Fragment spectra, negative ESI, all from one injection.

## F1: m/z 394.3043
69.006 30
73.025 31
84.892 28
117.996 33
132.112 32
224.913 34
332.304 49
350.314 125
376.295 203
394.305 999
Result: Neutral losses: H2O to 376.295, CO2 to 350.314.

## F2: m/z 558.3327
224.069 97
242.080 28
283.264 999 C18H35O2-
508.341 716
Result: Likely the lipid LPC 18:0 (C26H54NO7P, [M+Cl]-).

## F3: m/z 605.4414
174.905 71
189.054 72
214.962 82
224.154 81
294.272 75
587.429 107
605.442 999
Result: Tentative composition C36H61O7-.

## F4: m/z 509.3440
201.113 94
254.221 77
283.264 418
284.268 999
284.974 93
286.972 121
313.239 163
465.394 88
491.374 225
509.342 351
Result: Composition C25H51NO7P-; not identified further. What was isolated is the M+1 isotope of that ion.

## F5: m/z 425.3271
98.964 24
143.072 41 C7H11O3-
145.087 126 C7H13O3-
162.893 85
297.244 97 C18H33O3-
357.239 29
407.318 55 C25H43O4- (H2O lost)
425.328 999 C25H45O5- (precursor)
Result: Tentative composition C25H45O5-.

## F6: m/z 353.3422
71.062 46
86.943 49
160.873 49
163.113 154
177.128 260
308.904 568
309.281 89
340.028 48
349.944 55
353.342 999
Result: C23H45O2-; most likely C23H46O2 as [M-H]-. No structure assigned.

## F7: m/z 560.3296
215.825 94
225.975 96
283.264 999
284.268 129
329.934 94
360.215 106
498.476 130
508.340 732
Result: Likely the lipid LPC 18:0 (C26H54NO7P, [M+Cl]-). What was isolated is the M+2 isotope of that ion.

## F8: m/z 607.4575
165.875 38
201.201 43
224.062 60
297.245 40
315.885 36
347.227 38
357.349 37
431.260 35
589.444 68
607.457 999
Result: C36H63O7-; most likely C36H64O7 as [M-H]-. No structure assigned.
